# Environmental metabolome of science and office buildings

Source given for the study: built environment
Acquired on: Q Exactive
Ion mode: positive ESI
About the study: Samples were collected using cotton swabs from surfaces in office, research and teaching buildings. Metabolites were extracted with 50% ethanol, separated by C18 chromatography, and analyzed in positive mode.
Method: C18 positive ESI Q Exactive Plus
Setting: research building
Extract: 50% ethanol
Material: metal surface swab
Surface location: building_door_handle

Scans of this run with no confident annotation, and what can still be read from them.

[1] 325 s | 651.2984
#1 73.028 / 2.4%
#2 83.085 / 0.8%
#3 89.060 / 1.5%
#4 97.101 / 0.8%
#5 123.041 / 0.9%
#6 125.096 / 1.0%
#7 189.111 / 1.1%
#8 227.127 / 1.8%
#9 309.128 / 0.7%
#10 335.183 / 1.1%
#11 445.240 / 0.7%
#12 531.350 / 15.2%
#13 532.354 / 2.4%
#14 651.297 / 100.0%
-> Low-mass fragments fit 97.101 C7H13+, 89.060 C4H9O2+, 83.085 C6H11+, 73.028 C3H5O2+.

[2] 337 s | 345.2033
#1 81.070 / 4.5% = C6H9+
#2 83.085 / 7.8% = C6H11+
#3 91.054 / 5.8% = C7H7+
#4 101.060 / 5.3% = C5H9O2+
#5 111.044 / 4.9% = C6H7O2+
#6 111.080 / 6.4% = C7H11O+
#7 118.086 / 23.6%
#8 129.055 / 8.9% = C6H9O3+
#9 139.112 / 5.8% = C9H15O+
#10 143.070 / 4.9% = C7H11O3+
#11 147.065 / 12.4% = C6H11O4+
#12 175.096 / 17.3% = C8H15O4+
#13 254.247 / 4.3%
#14 345.203 / 100.0% = C16H34KO5+ precursor
-> Composition C16H34KO5+; not identified further. Class: Organooxygen compounds. Another ion of the same compound would help confirm this. Confidence 0.93.

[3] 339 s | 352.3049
#1 57.070 / 26.9% = C4H9+
#2 69.070 / 16.3% = C5H9+
#3 71.086 / 43.3% = C5H11+
#4 81.070 / 23.9% = C6H9+
#5 89.060 / 100.0%
#6 95.085 / 29.4% = C7H11+
#7 99.044 / 17.0% = C5H7O2+
#8 107.085 / 18.6% = C8H11+
#9 109.101 / 15.5% = C8H13+
#10 125.096 / 17.0% = C8H13O+
#11 133.086 / 64.0%
#12 195.122 / 56.4% = C8H19O5+
#13 239.148 / 19.2%
#14 307.247 / 33.4% = C16H35O5+ (C2H7N lost)
-> [M+NH4]+ of C18H38O5; a weak lead is 2-[2-[2-(2-decoxyethoxy)ethoxy]ethoxy]ethanol, CCCCCCCCCCOCCOCCOCCOCCO or something close to it. Class: Organooxygen compounds. Confidence 0.50.
Chance of each structure for C18H38O5 [M+NH4]+: 44% 2-[2-[2-(2-decoxyethoxy)ethoxy]ethoxy]ethanol, CCCCCCCCCCOCCOCCOCCOCCO; 4% 2-[2-[2-[2-(8-methylnonoxy)ethoxy]ethoxy]ethoxy]ethanol, CC(C)CCCCCCCOCCOCCOCCOCCO; 52% other

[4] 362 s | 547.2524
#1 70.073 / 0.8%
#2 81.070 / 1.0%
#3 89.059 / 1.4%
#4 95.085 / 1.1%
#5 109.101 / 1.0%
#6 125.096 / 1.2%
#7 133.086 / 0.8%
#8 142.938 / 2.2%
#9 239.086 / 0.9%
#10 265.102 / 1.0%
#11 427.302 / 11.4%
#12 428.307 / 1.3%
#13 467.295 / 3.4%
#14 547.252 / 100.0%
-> Precursor loses SO3 to 467.295. Low-mass fragments fit 133.086 C6H13O3+, 109.101 C8H13+, 95.085 C7H11+, 89.059 C4H9O2+, 81.070 C6H9+.

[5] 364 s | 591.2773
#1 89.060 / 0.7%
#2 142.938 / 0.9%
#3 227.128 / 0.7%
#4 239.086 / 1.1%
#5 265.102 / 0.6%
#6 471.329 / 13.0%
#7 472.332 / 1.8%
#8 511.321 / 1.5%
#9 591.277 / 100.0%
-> Precursor loses SO3 to 511.321. Low-mass fragments fit 89.060 C4H9O2+.

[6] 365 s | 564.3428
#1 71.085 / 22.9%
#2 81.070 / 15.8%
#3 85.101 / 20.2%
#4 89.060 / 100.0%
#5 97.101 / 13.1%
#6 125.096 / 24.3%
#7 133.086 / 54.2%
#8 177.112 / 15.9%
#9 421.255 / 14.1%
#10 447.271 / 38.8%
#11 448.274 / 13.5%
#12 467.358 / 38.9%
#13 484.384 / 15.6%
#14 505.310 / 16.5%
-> Low-mass fragments fit 133.086 C6H13O3+, 125.096 C8H13O+, 97.101 C7H13+, 89.060 C4H9O2+, 85.101 C6H13+, 81.070 C6H9+, 71.085 C5H11+.

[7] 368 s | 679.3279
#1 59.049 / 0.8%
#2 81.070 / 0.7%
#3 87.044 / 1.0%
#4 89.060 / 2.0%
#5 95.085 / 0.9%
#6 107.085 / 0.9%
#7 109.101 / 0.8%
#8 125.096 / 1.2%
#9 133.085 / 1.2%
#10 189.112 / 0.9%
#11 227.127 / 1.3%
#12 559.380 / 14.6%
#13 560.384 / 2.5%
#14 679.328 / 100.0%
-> Low-mass fragments fit 125.096 C8H13O+, 109.101 C8H13+, 107.085 C8H11+, 95.085 C7H11+, 89.060 C4H9O2+, 87.044 C4H7O2+, 59.049 C3H7O+.

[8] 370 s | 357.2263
#1 57.070 / 30.8% = C4H9+
#2 71.085 / 52.7% = C5H11+
#3 81.070 / 42.2% = C6H9+
#4 83.049 / 21.4% = C5H7O+
#5 85.101 / 30.9% = C6H13+
#6 95.085 / 47.4% = C7H11+
#7 101.060 / 68.7% = C5H9O2+
#8 111.044 / 69.0% = C6H7O2+
#9 129.055 / 62.5% = C6H9O3+
#10 130.050 / 37.1%
#11 147.065 / 31.7% = C6H11O4+
#12 155.143 / 38.8% = C10H19O+
#13 226.216 / 22.6%
#14 357.226 / 100.0% = C19H33O6+ precursor
-> Tentative composition C19H33O6+. This spectrum alone may not be enough to confirm it. Confidence 0.51.

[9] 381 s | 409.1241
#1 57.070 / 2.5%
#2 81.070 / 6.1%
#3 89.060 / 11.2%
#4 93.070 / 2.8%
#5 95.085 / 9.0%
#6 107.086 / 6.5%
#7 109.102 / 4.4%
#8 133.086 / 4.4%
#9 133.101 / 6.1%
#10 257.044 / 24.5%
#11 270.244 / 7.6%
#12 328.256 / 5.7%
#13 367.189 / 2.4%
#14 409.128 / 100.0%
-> Low-mass fragments fit 133.101 C10H13+, 133.086 C6H13O3+, 109.102 C8H13+, 107.086 C8H11+, 95.085 C7H11+, 93.070 C7H9+, 89.060 C4H9O2+, 81.070 C6H9+, 57.070 C4H9+. Tentative formulas, best first: C18H21N2O9+, score 0.48.

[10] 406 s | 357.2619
#1 57.070 / 61.5% = C4H9+
#2 67.054 / 79.2% = C5H7+
#3 69.070 / 31.6% = C5H9+
#4 81.070 / 37.9% = C6H9+
#5 83.085 / 93.7% = C6H11+
#6 85.065 / 40.5% = C5H9O+
#7 95.085 / 60.9% = C7H11+
#8 109.101 / 50.8% = C8H13+
#9 111.044 / 34.1% = C6H7O2+
#10 111.081 / 34.9% = C7H11O+
#11 113.060 / 61.5% = C6H9O2+
#12 129.054 / 33.7% = C6H9O3+
#13 175.096 / 58.4% = C8H15O4+
#14 226.216 / 100.0%
-> Tentative composition C20H37O5+. Another ion of the same compound would help confirm this. Confidence 0.74.

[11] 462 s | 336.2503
#1 57.070 / 7.6% = C4H9+
#2 67.054 / 10.6% = C5H7+
#3 69.070 / 7.5% = C5H9+
#4 71.086 / 6.2% = C5H11+
#5 81.070 / 19.1% = C6H9+
#6 83.085 / 7.8% = C6H11+
#7 89.060 / 7.4%
#8 95.085 / 19.0% = C7H11+
#9 109.101 / 10.4% = C8H13+
#10 111.080 / 5.8% = C7H11O+
#11 123.117 / 6.0% = C9H15+
#12 149.096 / 7.2% = C10H13O+
#13 294.204 / 24.0% = C15H29NNaO3+ (C3H6 lost)
#14 336.251 / 100.0% = C18H35NNaO3+ precursor
-> [M+Na]+ of C18H35NO3; a weak lead is 2-(pentadecanoylamino)propanoic acid, CCCCCCCCCCCCCCC(=O)NC(C)C(=O)O or something close to it. Class: Carboxylic acids and derivatives. Another ion of the same compound would help confirm this. Confidence 0.54.
